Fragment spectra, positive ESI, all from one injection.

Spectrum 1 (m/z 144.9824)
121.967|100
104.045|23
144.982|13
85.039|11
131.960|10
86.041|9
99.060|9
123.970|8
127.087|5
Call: Best ion formula, uncertain: C5H2N2NaS+. A better scan would help confirm this. Much of the strong signal is not assigned to this ion. RT = 9.6 min

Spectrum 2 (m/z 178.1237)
178.122|100 "C11H16NO+ (precursor)"
119.049|31 "C8H7O+ (loss of C3H9N)"
138.100|11
149.107|7
91.054|7 "C7H7+ (loss of C4H9NO)"
120.091|7
95.083|5
102.888|5
108.045|4 "C6H6NO+ (loss of C5H10)"
152.113|4
115.053|4 "C9H7+ (loss of C2H9NO)"
121.068|4
Call: C11H16NO+; most likely C11H15NO as [M+H]+. No structure assigned. A better scan would help confirm this. RT = 9.6 min

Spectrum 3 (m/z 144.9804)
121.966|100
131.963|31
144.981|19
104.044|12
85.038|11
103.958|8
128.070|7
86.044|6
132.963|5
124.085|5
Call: Best ion formula, uncertain: C2H7ClO3P+. A better scan would help confirm this. Much of the strong signal is not assigned to this ion. RT = 9.7 min

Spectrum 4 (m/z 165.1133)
165.113|100 "C8H13N4+ (precursor)"
124.086|81 "C6H10N3+ (loss of C2H3N)"
83.058|11
149.076|4
148.089|4
106.066|3
124.047|3
85.038|3
124.113|2
Call: Ion formula C8H13N4+; adduct and structure open. A better scan would help confirm this. RT = 9.7 min

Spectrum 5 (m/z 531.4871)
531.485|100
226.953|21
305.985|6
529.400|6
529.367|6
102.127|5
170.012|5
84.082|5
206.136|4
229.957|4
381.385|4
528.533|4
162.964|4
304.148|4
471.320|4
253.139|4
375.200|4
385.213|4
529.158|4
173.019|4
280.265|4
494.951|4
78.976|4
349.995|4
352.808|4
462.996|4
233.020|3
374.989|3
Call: Ion formula C32H64N2NaO2+; adduct and structure open. This ion alone may not settle the call. RT = 9.7 min

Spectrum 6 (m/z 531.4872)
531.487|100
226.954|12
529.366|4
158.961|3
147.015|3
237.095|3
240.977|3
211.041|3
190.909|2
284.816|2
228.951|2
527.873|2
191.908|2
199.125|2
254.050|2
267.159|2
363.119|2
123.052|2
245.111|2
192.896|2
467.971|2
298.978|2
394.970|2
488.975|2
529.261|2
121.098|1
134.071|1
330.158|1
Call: Best ion formula, uncertain: C32H64N2NaO2+. This ion alone may not settle the call. RT = 9.7 min

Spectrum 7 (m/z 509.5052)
254.249|100 "C16H32NO+"
509.503|93 "C32H65N2O2+ (precursor)"
282.278|63 "C18H36NO+"
299.307|34
281.298|31
271.274|30 "C16H35N2O+"
283.283|28
311.316|14
507.343|14
248.314|12
142.909|10
506.560|10
233.064|9
156.998|9
302.349|7
376.320|7
81.073|7
230.003|7
216.921|7
236.031|6
384.968|6
272.272|6
475.307|6
311.178|6
449.215|6
337.117|6
123.053|5
253.267|5
Call: Best ion formula, uncertain: C32H65N2O2+. A better scan would help confirm this. RT = 9.7 min.
Structure candidates for C32H64N2O2 [M+H]+, most likely first: 0.11 N-[2-(tetradecanoylamino)ethyl]hexadecanamide, CCCCCCCCCCCCCCCC(=O)NCCNC(=O)CCCCCCCCCCCCC; 0.03 N-[4-(tetradecanoylamino)butyl]tetradecanamide, CCCCCCCCCCCCCC(=O)NCCCCNC(=O)CCCCCCCCCCCCC; 0.86 something else

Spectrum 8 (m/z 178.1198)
178.122|100 "C11H16NO+ (precursor)"
119.048|26 "C8H7O+ (loss of C3H9N)"
91.055|15 "C7H7+ (loss of C4H9NO)"
121.068|6
137.094|4
137.107|4
148.077|3
Call: Best ion formula, uncertain: C11H16NO+. RT = 9.7 min

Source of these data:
Study organism: Homo sapiens
MS platform: maXis
Study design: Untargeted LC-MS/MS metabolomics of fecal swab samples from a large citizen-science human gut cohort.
Data set: AmericanGut3K dataset
